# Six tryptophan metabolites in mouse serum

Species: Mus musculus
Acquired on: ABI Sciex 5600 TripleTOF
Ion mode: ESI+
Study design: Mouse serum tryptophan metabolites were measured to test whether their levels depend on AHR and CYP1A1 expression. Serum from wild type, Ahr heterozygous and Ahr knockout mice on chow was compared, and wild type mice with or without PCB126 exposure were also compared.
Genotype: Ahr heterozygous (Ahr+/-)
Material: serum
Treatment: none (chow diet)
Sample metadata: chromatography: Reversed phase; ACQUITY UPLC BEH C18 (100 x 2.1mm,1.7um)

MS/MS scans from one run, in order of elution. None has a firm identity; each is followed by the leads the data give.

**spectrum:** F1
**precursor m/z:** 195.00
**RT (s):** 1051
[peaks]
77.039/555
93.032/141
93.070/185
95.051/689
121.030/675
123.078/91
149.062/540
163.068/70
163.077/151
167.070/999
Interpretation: No confident formula. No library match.

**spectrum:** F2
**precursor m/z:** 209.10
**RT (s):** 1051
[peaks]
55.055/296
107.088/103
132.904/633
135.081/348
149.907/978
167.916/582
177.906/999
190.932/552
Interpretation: Likely inorganic or metal-containing ion. This scan alone may not settle the call.

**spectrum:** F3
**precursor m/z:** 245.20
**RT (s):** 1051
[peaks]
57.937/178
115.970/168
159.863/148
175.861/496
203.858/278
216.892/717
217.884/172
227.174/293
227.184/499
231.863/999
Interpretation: Likely inorganic or metal-containing ion. This scan alone may not settle the call.

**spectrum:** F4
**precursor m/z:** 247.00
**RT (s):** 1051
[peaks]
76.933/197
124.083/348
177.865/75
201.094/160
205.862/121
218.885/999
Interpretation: Likely inorganic or metal-containing ion.

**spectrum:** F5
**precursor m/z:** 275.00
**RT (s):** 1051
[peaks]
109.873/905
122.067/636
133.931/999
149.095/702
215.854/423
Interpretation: Likely inorganic or metal-containing ion. This scan alone may not settle the call.

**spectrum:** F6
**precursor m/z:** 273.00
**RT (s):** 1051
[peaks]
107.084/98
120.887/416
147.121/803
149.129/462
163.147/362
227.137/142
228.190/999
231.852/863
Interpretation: Likely inorganic or metal-containing ion. This scan alone may not settle the call.

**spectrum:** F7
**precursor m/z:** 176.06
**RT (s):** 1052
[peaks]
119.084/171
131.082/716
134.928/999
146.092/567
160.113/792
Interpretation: Likely inorganic or metal-containing ion. This scan alone may not settle the call.

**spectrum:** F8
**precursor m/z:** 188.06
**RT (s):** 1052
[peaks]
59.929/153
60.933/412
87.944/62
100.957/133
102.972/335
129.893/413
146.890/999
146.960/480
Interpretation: Likely inorganic or metal-containing ion. This scan alone may not settle the call.

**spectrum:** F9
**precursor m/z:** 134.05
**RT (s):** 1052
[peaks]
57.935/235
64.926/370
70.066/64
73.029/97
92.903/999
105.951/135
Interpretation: Likely inorganic or metal-containing ion.

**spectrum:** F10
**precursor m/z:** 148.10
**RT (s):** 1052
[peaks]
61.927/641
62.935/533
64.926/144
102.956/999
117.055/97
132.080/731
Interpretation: Likely inorganic or metal-containing ion. This scan alone may not settle the call.

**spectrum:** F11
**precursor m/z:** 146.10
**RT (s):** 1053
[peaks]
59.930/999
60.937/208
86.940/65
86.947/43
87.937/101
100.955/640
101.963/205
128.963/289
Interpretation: Likely inorganic or metal-containing ion.

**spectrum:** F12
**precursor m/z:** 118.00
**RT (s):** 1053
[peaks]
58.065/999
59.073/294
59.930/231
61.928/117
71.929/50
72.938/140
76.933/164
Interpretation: Likely inorganic or metal-containing ion. This scan alone may not settle the call.

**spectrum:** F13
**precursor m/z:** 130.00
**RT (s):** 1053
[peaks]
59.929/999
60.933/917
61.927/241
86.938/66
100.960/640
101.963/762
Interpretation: Likely inorganic or metal-containing ion.

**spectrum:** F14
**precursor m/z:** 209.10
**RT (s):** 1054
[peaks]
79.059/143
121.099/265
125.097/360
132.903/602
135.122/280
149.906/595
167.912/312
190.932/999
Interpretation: Likely inorganic or metal-containing ion.

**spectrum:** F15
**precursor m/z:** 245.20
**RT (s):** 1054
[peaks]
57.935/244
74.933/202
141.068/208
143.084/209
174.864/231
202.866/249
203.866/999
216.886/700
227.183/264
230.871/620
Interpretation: Likely inorganic or metal-containing ion. This scan alone may not settle the call.

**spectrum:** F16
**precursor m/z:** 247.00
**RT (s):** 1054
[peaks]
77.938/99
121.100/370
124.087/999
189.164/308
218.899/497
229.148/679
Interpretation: Likely inorganic or metal-containing ion. This scan alone may not settle the call.

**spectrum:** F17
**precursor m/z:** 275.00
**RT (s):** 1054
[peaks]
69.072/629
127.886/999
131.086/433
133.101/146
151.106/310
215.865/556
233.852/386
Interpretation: Likely inorganic or metal-containing ion. This scan alone may not settle the call.

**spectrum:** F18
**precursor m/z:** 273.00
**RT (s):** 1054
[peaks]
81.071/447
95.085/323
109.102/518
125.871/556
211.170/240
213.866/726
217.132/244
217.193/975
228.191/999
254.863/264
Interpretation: Likely inorganic or metal-containing ion. This scan alone may not settle the call.

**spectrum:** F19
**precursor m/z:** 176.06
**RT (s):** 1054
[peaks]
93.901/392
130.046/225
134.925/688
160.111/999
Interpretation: Likely inorganic or metal-containing ion. This scan alone may not settle the call.

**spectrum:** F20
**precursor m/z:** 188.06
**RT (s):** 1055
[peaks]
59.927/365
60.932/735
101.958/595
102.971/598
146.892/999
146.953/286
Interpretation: Likely inorganic or metal-containing ion. This scan alone may not settle the call.

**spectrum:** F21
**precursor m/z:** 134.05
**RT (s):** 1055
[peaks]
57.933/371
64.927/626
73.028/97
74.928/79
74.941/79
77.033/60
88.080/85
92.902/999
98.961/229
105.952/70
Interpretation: Likely inorganic or metal-containing ion.

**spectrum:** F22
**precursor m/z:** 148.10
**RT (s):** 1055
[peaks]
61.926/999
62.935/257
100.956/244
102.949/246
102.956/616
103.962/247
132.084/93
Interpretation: Likely inorganic or metal-containing ion.

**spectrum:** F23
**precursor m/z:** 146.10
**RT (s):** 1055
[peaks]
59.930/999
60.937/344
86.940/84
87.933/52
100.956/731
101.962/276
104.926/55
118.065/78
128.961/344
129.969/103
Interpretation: Likely inorganic or metal-containing ion.

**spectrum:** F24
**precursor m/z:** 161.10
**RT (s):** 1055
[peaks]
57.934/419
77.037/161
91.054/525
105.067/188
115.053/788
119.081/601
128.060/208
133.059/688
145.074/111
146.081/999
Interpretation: No confident formula. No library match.

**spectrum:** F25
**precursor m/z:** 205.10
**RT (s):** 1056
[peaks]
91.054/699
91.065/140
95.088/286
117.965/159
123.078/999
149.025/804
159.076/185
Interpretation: Low-mass fragments fit 91.054 C7H7+. No confident formula. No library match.

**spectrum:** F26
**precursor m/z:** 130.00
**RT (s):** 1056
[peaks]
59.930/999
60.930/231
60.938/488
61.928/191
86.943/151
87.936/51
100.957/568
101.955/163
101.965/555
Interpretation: Likely inorganic or metal-containing ion.

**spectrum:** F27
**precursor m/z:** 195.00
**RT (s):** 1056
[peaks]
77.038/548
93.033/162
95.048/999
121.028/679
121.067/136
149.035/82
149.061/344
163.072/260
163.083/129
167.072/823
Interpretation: Low-mass fragments fit 121.028 C7H5O2+. No confident formula. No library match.

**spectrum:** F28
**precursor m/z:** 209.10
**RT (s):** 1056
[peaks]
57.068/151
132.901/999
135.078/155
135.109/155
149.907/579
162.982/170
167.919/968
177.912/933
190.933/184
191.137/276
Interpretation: Likely inorganic or metal-containing ion.

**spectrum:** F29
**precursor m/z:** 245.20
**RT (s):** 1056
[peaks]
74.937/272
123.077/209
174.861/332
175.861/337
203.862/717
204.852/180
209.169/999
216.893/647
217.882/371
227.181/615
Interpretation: Likely inorganic or metal-containing ion. This scan alone may not settle the call.

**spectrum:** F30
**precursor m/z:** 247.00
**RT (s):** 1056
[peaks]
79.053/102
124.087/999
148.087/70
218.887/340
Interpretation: Likely inorganic or metal-containing ion. This scan alone may not settle the call.

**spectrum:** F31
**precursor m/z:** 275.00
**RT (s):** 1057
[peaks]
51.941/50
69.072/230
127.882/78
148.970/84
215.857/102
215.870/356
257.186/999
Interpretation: Likely inorganic or metal-containing ion. This scan alone may not settle the call.

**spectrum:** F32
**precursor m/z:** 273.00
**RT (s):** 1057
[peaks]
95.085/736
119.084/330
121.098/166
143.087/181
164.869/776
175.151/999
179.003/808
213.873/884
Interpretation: Likely inorganic or metal-containing ion. This scan alone may not settle the call.

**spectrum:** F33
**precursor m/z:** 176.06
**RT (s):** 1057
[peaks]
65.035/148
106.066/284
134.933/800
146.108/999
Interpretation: Likely inorganic or metal-containing ion. This scan alone may not settle the call.

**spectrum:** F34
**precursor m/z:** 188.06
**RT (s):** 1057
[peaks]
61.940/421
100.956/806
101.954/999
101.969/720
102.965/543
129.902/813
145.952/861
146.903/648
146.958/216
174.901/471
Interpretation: Likely inorganic or metal-containing ion. This scan alone may not settle the call.
